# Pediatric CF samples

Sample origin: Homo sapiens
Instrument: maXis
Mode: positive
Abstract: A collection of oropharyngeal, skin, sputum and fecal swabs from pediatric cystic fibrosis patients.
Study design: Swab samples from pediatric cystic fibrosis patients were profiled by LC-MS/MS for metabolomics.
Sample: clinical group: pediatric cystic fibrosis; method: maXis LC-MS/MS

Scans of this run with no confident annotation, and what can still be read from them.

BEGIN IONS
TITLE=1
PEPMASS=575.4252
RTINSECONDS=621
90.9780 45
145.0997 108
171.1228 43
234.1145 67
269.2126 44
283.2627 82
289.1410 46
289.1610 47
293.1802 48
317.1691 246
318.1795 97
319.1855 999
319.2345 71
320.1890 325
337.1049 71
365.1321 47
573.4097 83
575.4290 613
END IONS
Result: Best ion formula, uncertain: C35H59O6+. This scan alone may not settle the call. Much of the strong signal is not assigned to this ion.

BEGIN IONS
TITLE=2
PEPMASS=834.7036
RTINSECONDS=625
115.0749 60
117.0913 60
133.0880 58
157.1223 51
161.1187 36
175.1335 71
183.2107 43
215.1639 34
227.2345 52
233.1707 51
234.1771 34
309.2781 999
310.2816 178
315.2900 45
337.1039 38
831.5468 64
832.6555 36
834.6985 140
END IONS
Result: Low-mass fragments fit 157.1223 C9H17O2+, 117.0913 C6H13O2+. Formula: undetermined. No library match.

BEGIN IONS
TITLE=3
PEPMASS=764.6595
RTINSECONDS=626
177.1632 22
199.1632 23
209.1566 21
233.1094 25
265.2133 32
283.2619 999 C18H35O2+
284.2661 178
285.2661 39
327.2046 24
327.2837 21
446.2892 21
465.3736 23
565.4143 23
761.5474 26
762.5569 23
764.6655 162 C43H90NO9+ precursor
END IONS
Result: Tentatively CCCCCCCCCCCCCCCC(=O)OCCOCCOCCOCCOCCOCCOCCOCCCCCCCCCCCCC or a related isomer (C43H86O9, [M+NH4]+).
Possible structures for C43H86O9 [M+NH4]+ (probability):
  CCCCCCCCCCCCCCCC(=O)OCCOCCOCCOCCOCCOCCOCCOCCCCCCCCCCCCC: 0.51
  something else: 0.49

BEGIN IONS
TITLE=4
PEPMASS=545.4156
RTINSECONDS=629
217.1867 21
261.1448 999 C14H22NaO3+
262.1476 124
263.1492 25
272.0454 21
273.1295 21
283.2619 30
289.1801 47 C18H25O3+
337.1014 37
479.3687 21
543.3997 27
545.4139 318 C32H58NaO5+ precursor
END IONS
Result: Ion C32H58NaO5+, likely [M+Na]+ of C32H58O5; structure open.
Possible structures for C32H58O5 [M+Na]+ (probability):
  CCCCCCCCCCCCCCCCCC(=O)OC1CCC(C)C23OC(C)C(CC(O)C12C)C3O (in silico): 0.04
  CCCCCCCCCCCCCCCCCC(=O)OC1CCC(O)C2CC(=O)OC(C)CCCCC12 (in silico): 0.03
  CCCCCCCCCCCCCCCCCOC1OC2OC3(C)CCC4C(C)CCC(C1C)C24OO3 (in silico): 0.03
  something else: 0.90

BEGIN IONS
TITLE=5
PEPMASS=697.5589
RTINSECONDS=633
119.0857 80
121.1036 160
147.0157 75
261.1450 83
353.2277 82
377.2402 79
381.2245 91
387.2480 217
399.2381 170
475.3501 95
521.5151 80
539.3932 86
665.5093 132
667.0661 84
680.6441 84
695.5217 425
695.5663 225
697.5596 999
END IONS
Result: Low-mass fragments fit 119.0857 C9H11+. Formula: undetermined. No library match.

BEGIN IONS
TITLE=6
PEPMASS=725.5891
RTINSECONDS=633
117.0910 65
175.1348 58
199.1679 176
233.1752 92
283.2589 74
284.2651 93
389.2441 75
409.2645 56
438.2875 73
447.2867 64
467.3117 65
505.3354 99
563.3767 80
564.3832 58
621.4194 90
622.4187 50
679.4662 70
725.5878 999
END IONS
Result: Low-mass fragments fit 117.0910 C6H13O2+. Formula: undetermined. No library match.

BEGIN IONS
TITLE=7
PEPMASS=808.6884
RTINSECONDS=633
115.0762 20
133.0860 21
177.1076 41
283.2627 999 C18H35O2+
284.2647 327
285.2673 50
309.2113 27
327.2894 27
337.0990 46
365.1360 34
415.3395 24
609.4454 21
669.4447 20
805.5739 46
806.5632 33
808.6770 134 C45H94NO10+ precursor
END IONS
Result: Best ion formula, uncertain: C45H94NO10+.
Possible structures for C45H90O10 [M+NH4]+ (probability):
  CCCCCCCCCCCCCCCC(=O)OCCOCCOCCOCCOCCOCCOCCOCCOCCCCCCCCCCCCC: 0.48
  something else: 0.52

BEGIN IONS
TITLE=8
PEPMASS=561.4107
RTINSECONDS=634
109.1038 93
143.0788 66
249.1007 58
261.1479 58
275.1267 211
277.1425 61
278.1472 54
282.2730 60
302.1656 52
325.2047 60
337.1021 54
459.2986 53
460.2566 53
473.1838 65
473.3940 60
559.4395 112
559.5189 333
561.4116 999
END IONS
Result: Best ion formula, uncertain: C34H57O6+. This scan alone may not settle the call.

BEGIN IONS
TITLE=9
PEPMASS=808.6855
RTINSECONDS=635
117.0923 31
133.0864 26
177.1087 27
183.2125 37
283.1626 23
283.2614 999 C18H35O2+
284.2642 147
337.1013 53
365.1383 41
738.5536 23
805.5549 44
805.6386 32
806.5703 26
806.6484 27
808.6859 179 C45H94NO10+ precursor
END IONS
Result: Tentatively CCCCCCCCCCCCCCCC(=O)OCCOCCOCCOCCOCCOCCOCCOCCOCCCCCCCCCCCCC or a related isomer (C45H90O10, [M+NH4]+). This scan alone may not settle the call.
Possible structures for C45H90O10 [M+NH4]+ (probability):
  CCCCCCCCCCCCCCCC(=O)OCCOCCOCCOCCOCCOCCOCCOCCOCCCCCCCCCCCCC: 0.70
  something else: 0.30

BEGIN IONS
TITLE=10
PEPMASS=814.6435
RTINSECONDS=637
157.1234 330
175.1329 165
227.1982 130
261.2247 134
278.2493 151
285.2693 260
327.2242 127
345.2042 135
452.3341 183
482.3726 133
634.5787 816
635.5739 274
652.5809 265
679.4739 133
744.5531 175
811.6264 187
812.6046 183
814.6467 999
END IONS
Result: Neutral losses: C6H12O6 to 634.5787. Formula: undetermined. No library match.

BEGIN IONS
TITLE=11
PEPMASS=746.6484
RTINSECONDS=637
141.1644 41
227.1290 82
283.2632 57 C18H35O2+
293.2096 52 C18H29O3+
309.2775 999 C20H37O2+
310.2832 290
311.2967 78
397.2275 47
415.2448 71
449.3488 39
461.2514 36
463.3160 57
539.4267 39
540.4567 44
743.5836 71
744.4723 38
744.5424 51
746.6389 85
END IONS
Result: Best ion formula, uncertain: C43H88NO8+. This ion alone may not settle the call.

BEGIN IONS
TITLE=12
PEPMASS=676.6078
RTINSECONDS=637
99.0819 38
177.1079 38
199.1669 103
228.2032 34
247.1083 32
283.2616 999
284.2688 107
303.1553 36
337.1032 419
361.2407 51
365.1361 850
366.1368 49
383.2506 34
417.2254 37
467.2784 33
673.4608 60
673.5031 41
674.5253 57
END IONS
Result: Tentatively CCCCCCCCCCCCCCCC(=O)OCCOCCOCCOCCOCCOCCCCCCCCCCCCC or a related isomer (C39H78O7, [M+NH4]+).

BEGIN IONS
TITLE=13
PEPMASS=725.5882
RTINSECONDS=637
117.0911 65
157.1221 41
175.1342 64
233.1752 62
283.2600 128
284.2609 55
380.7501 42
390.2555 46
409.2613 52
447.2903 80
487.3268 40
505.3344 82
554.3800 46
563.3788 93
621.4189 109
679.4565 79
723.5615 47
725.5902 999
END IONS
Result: Low-mass fragments fit 157.1221 C9H17O2+, 117.0911 C6H13O2+. Formula: undetermined. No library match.

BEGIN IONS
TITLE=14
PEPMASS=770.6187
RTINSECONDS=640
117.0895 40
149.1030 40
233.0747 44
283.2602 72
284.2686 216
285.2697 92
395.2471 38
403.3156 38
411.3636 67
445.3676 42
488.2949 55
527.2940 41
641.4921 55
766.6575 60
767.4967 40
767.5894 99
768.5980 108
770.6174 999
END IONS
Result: Formula: undetermined. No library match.

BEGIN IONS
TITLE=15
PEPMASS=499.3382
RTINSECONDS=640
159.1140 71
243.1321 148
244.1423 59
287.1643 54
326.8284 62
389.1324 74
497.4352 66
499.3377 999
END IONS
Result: Best ion formula, uncertain: C29H48NaO5+. This ion alone may not settle the call.
